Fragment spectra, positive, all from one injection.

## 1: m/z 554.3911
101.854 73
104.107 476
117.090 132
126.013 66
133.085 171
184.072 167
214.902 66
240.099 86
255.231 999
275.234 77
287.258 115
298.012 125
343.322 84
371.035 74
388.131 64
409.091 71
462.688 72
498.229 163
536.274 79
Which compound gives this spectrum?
Fragments with one fitting formula: 133.085 C6H13O3+, 117.090 C6H13O2+, 104.107 C5H14NO+. Retention 7.2 min.

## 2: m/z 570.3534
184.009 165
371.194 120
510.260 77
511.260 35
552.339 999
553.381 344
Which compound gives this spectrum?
Ion formula C30H53NO7P+; adduct and structure open. This scan alone may not settle the call. Retention 7.3 min.

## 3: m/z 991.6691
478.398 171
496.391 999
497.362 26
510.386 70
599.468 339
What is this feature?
Ion formula C48H101N2O14P2+; adduct and structure open. This scan alone may not settle the call. Confidence 0.96. Retention 7.5 min.

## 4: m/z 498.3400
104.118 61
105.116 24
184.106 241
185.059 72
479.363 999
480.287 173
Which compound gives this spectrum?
Ion formula probably C27H48NO7+. This scan alone may not settle the call. Some main peaks are unassigned, so the spectrum may be mixed. Retention 7.5 min.

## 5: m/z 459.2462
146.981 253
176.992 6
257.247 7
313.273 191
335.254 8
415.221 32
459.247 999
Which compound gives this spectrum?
Tentatively C=COP(=O)(O)OCC(O)COC(=O)CCCCCCCCCCCCCCC or a related isomer (C21H41O7P, [M+Na]+). Class: Glycerophospholipids. Confidence 0.51. Retention 7.5 min.
Ranked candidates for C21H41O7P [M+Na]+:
- C=COP(=O)(O)OCC(O)COC(=O)CCCCCCCCCCCCCCC (0.25)
- CCCCCCCCCCCCCCCC(=O)OCC(O)COP1(=O)OCCO1 (in silico) (0.10)
- something else (0.65)

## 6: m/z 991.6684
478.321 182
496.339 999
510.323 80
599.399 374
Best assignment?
Ion formula C48H101N2O14P2+; adduct and structure open. This scan alone may not settle the call. Confidence 0.96. Retention 7.6 min.

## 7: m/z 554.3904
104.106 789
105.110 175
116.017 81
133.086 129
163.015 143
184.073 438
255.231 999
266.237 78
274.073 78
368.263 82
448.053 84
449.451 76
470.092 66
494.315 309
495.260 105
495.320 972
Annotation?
Ion formula probably C26H57N3O7P+. This scan alone may not settle the call. Confidence 0.70. Retention 7.6 min.

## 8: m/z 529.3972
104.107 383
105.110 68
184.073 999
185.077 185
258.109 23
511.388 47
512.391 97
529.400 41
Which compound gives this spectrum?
Candidate ion formulas, none certain: C25H58N2O7P+ 0.12. Fragments with one fitting formula: 104.107 C5H14NO+. Retention 7.7 min.

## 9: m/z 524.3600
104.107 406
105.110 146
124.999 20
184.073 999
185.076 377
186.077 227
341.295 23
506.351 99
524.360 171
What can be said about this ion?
Ion formula C26H53NO7P+; adduct and structure open. Class: Glycerophospholipids. What was isolated is the M+2 isotope of that ion. Confidence 0.98. Retention 7.7 min.

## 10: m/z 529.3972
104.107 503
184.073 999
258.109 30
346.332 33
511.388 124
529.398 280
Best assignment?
Candidate ion formulas, none certain: C32H53N2O4+ 0.82; C25H58N2O7P+ 0.18. If right, neutral C32H52N2O4, [M+H]+. Mass differences fit H2O to 511.388. Fragments with one fitting formula: 104.107 C5H14NO+. Retention 7.8 min.

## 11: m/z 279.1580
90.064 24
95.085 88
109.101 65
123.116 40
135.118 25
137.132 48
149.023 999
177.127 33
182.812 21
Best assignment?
Fragment formulas: 149.023 C8H5O3+, 137.132 C10H17+, 109.101 C8H13+, 95.085 C7H11+. Tentatively Dibutyl phthalate, CCCCOC(=O)c1ccccc1C(=O)OCCCC or a related isomer (C16H22O4, [M+H]+). Class: Benzene and substituted derivatives. Confidence 0.51. Retention 7.8 min.
Ranked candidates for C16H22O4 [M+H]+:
- Dibutyl phthalate, CCCCOC(=O)c1ccccc1C(=O)OCCCC (0.51)
- Diisobutyl phthalate, CC(C)COC(=O)c1ccccc1C(=O)OCC(C)C (0.07)
- MEHP, CCCCC(CC)COC(=O)c1ccccc1C(=O)O (0.05)
- something else (0.37)

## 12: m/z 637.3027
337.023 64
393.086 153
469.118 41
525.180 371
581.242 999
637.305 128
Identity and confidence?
Ion formula probably C33H51O8P2+. Another ion of the same compound would help confirm this. Confidence 0.71. Retention 7.9 min.

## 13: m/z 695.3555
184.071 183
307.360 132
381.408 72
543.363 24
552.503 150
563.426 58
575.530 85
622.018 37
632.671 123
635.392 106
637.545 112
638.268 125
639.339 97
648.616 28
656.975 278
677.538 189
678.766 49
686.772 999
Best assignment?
Ion formula probably C35H57N2O8P2+. Another ion of the same compound would help confirm this. Some main peaks are unassigned, so the spectrum may be mixed. Retention 7.9 min.

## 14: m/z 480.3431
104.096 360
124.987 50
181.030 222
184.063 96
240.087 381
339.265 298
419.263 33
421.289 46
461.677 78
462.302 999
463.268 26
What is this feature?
Ion formula probably C24H51NO6P+. Retention 8.1 min.

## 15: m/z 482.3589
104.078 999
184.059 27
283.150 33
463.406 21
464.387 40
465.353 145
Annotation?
Ion formula C24H53NO6P+; adduct and structure open. This scan alone may not settle the call. Some main peaks are unassigned, so the spectrum may be mixed. Retention 8.2 min.

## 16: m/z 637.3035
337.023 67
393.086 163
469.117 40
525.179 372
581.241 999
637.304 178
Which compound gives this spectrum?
Candidate ion formulas, none certain: C29H49O15+ 0.90. If right, neutral C29H48O15, [M+H]+. Under C29H49O15+: assigned ions: 581.241 C25H41O15+, 525.179 C21H33O15+, 469.117 C17H25O15+, 393.086 C11H21O15+, 337.023 C7H13O15+. Mass differences fit C4H8 to 581.241. Retention 8.3 min.

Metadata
Organism: Homo sapiens
Acquired on: LTQ Velos ETD
Study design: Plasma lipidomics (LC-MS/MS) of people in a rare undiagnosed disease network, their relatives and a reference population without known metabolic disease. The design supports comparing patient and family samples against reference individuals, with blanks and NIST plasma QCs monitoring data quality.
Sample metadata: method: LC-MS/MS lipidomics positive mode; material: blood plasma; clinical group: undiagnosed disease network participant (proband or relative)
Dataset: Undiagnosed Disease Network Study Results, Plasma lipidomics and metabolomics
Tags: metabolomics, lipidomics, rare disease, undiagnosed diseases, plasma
